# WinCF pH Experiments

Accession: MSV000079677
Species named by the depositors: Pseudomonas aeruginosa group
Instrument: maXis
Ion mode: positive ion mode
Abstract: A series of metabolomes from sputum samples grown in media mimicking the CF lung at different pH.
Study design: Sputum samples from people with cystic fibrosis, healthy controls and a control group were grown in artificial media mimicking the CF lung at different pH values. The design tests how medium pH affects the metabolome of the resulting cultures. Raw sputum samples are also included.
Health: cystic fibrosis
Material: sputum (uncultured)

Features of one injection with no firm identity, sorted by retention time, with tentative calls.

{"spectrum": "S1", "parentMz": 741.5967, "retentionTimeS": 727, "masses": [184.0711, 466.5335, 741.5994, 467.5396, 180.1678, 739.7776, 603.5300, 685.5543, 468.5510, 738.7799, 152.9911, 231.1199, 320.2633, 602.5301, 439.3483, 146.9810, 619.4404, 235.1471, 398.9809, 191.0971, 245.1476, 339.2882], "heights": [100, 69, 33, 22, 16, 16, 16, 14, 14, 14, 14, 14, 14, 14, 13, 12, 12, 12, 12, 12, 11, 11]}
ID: No confident match or formula.

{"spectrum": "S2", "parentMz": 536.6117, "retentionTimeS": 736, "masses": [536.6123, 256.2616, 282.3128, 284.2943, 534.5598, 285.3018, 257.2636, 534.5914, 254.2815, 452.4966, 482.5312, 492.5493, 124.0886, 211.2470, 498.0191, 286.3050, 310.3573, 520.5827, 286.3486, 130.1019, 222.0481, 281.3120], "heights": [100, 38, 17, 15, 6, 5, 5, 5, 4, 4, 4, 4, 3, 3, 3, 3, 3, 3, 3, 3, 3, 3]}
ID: Tentative composition C37H78N+. This scan alone may not settle the call.

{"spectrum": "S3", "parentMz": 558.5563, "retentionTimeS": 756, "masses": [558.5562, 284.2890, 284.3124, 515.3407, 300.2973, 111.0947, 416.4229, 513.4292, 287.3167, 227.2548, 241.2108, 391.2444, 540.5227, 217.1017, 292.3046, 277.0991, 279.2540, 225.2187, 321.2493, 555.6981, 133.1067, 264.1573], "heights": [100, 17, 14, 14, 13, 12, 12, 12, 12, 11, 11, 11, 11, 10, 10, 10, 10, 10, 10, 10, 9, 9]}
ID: Tentative composition C36H73NNaO+. This ion alone may not settle the call.

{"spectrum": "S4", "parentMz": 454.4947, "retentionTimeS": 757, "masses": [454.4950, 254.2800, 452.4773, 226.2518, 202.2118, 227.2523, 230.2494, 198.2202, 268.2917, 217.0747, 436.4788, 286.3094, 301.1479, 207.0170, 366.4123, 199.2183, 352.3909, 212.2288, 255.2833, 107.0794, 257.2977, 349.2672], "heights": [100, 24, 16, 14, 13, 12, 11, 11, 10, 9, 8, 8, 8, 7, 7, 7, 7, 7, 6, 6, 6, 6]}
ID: Tentative composition C30H64NO+. This scan alone may not settle the call.

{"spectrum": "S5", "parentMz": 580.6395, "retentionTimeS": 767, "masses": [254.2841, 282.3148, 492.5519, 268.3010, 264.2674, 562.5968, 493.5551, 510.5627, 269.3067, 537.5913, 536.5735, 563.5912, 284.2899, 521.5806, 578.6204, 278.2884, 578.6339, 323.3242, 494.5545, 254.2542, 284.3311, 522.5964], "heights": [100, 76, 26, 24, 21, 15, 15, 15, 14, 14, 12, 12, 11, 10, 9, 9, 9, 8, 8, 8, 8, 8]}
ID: Main product ions: 492.5519 C34H70N+, 282.3148 C19H40N+, 268.3010 C18H38N+, 254.2841 C17H36N+. Tentative composition C39H82NO+.

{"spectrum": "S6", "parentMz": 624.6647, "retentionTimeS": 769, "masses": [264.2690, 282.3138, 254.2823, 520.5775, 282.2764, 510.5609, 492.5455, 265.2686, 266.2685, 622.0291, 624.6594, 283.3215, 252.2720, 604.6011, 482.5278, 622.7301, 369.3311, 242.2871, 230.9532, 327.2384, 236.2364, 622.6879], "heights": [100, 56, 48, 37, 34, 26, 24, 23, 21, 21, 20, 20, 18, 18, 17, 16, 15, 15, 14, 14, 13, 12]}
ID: Assigned ions: 282.3138 C19H40N+, 264.2690 C18H34N+. Tentative composition C41H86NO2+.

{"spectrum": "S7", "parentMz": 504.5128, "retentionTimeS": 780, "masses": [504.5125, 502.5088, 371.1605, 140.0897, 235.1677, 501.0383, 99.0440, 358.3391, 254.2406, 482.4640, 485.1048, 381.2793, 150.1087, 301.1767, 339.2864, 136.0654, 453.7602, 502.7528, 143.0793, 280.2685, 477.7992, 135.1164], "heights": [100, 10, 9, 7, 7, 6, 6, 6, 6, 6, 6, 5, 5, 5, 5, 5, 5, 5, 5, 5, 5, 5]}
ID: Tentative composition C32H67NNaO+. This ion alone may not settle the call.
